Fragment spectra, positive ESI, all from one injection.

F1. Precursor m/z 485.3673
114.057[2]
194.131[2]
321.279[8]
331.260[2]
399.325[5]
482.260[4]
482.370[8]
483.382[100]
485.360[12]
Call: Ion formula probably C29H50NaO4+. Another ion of the same compound would help confirm this. Much of the strong signal is not assigned to this ion. Retention 490 s.

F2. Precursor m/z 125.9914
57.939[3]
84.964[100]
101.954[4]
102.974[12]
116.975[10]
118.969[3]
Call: Likely inorganic or metal-containing ion. Estimated probability 0.80. Retention 746 s.

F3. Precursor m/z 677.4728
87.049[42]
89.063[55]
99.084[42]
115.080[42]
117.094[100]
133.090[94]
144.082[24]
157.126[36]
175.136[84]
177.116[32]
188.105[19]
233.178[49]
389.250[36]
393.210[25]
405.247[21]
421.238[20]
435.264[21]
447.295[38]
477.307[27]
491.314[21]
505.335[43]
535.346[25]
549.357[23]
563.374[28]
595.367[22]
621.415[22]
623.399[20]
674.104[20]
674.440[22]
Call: Mass differences fit C4H8 to 621.415. Fragments with one fitting formula: 144.082 C10H10N+. Retention 549 s.

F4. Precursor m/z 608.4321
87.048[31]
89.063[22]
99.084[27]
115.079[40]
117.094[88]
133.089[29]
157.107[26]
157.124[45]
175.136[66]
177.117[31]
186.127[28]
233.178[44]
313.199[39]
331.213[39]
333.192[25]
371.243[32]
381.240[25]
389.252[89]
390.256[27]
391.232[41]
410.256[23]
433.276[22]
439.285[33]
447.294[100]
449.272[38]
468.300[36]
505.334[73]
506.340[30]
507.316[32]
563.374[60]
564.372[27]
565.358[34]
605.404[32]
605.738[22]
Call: Mass differences fit C2H7N to 563.374. Fragments with one fitting formula: 157.124 C9H17O2+. Retention 571 s.

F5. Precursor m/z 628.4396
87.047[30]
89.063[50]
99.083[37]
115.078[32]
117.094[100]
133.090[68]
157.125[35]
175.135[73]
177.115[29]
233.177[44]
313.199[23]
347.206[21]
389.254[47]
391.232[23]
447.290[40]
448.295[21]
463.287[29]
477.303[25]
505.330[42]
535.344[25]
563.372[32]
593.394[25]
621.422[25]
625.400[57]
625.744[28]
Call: Likely siloxane background ion. A better scan would help confirm this. Estimated probability 0.93. Retention 541 s.

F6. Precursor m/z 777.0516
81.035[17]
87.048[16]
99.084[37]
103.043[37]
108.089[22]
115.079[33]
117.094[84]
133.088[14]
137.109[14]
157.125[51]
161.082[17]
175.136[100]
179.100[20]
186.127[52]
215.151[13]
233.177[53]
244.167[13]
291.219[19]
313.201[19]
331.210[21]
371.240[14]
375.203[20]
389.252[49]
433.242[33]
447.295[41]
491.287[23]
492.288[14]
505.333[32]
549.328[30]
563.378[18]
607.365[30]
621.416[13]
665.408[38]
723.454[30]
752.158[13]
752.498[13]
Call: Fragments with one fitting formula: 157.125 C9H17O2+, 137.109 C8H13N2+, 81.035 C5H5O+. Retention 538 s.

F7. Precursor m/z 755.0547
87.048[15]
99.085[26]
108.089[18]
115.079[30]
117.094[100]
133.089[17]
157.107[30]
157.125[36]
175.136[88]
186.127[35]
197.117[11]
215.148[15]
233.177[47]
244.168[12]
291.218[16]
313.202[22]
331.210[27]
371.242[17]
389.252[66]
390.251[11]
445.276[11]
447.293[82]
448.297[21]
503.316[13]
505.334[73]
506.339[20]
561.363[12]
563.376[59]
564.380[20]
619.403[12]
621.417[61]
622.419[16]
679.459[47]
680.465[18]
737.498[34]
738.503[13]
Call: No annotation. Retention 564 s.

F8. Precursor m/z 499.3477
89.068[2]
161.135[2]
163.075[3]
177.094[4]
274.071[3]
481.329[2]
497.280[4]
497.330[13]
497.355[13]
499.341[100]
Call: Likely formula C29H48O5 ([M+Na]+, ion C29H48NaO5+). Retention 490 s.

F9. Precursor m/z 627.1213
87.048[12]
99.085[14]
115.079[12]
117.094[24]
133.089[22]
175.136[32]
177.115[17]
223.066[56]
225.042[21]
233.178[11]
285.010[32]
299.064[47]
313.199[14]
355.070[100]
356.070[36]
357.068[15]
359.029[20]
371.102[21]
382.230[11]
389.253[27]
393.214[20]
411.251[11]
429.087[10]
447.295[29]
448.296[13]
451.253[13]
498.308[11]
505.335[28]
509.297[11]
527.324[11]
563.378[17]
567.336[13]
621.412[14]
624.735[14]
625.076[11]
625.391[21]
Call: Likely siloxane background ion. Estimated probability 0.95. Retention 543 s.

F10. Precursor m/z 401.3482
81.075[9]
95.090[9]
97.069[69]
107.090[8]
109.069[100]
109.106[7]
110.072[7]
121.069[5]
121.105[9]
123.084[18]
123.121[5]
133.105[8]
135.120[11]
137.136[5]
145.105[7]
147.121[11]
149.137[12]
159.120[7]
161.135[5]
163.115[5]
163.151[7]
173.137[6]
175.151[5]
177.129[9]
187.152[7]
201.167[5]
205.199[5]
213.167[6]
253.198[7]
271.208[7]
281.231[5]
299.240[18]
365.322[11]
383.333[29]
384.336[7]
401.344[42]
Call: Likely formula C27H44O2 ([M+H]+, ion C27H45O2+). Much of the strong signal is not assigned to this ion. Retention 494 s.

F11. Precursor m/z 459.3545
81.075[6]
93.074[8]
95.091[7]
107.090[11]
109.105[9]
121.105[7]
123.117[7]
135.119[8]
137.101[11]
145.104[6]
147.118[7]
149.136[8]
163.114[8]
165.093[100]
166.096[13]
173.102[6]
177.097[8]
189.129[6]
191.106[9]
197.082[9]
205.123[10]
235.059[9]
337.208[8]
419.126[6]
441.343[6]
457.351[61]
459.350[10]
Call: Fragments with one fitting formula: 147.118 C11H15+, 135.119 C10H15+. Retention 490 s.

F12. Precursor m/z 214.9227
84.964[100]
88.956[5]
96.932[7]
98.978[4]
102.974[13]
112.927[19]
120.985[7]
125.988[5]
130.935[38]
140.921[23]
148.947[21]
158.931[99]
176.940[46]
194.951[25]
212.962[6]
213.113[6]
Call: Likely inorganic or metal-containing ion. Estimated probability 0.80. Retention 748 s.

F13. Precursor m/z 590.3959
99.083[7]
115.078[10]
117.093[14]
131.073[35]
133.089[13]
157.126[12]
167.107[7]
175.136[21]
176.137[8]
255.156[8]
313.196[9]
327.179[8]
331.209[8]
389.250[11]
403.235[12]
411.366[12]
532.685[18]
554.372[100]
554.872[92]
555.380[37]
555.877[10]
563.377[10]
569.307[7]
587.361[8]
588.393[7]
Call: Mass differences fit 2 H2O to 554.372. Fragments with one fitting formula: 117.093 C6H13O2+. Retention 484 s.

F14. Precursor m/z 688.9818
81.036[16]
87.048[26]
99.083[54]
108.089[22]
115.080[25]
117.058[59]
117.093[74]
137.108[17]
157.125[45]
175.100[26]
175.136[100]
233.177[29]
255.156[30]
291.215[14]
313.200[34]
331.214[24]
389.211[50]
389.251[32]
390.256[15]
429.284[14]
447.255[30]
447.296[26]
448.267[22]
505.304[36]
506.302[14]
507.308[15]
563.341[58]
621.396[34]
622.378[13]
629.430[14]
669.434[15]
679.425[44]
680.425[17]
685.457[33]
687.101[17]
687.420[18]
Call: Fragments with one fitting formula: 137.108 C8H13N2+, 117.093 C6H13O2+. Retention 523 s.

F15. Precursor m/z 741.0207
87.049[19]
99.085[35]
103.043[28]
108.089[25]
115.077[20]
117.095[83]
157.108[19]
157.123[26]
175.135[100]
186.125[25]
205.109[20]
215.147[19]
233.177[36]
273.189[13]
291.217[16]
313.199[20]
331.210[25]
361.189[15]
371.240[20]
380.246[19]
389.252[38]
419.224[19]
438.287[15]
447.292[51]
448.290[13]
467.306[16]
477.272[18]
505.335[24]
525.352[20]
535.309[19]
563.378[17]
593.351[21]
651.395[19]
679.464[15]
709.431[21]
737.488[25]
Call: Fragments with one fitting formula: 115.077 C6H11O2+. Retention 514 s.

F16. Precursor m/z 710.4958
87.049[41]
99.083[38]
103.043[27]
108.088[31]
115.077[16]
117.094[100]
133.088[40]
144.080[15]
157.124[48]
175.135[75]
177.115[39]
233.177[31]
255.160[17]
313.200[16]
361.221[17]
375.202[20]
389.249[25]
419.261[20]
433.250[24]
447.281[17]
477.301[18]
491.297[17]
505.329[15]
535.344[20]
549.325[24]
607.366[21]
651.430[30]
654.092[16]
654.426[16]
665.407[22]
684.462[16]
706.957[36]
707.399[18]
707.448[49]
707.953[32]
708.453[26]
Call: Fragments with one fitting formula: 157.124 C9H17O2+, 115.077 C6H11O2+. Retention 520 s.

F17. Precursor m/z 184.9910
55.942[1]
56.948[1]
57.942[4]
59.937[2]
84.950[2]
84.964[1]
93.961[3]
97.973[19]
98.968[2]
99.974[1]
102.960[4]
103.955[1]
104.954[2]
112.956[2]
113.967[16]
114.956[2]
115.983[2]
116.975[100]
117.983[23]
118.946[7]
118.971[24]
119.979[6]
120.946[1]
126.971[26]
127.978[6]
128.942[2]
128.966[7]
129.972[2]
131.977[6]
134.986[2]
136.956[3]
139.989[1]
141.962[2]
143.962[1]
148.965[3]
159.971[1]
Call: Likely inorganic or metal-containing ion. Estimated probability 0.80. Retention 744 s.

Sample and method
Sample origin: Mus musculus
MS platform: impact
Preparation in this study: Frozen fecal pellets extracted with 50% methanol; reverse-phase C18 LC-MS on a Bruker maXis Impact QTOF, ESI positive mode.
Sample: latitude and longitude as deposited: 32.84 N, 117.26 W; infection phase: post; health: healthy; extract: 50% methanol; time: day 49 post-infection; treatment: uninfected control; material: feces; method: LC-MS C18 positive ESI, maXis Impact
Keywords: Chagas, fecal, Trypanosoma cruzi
Accession: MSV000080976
